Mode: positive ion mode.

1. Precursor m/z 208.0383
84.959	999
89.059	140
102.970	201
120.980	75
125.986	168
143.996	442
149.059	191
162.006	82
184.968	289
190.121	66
Probably not a sample metabolite as such: calcium adduct ion, CaC7H10N3O2+. Eluted at 434 s.

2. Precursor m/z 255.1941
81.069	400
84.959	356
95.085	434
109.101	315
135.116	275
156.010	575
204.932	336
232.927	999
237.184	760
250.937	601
Composition C15H27O3+; not identified further. Eluted at 433 s.
Fragment ions: 81.069: C6H9+ (C9H18O3 lost); 95.085: C7H11+ (C8H16O3 lost); 109.101: C8H13+ (C7H14O3 lost); 135.116: C10H15+ (C5H12O3 lost); 237.184: C15H25O2+ (H2O lost)

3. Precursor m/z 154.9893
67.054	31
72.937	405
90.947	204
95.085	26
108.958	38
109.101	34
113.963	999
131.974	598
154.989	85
Reads as inorganic or metal-containing ion. Eluted at 429 s.

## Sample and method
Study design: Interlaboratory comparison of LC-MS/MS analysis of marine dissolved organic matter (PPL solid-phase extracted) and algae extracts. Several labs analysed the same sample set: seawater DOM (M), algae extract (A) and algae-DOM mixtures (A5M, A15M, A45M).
Method: laboratory 30
Run type: pooled QC
Study: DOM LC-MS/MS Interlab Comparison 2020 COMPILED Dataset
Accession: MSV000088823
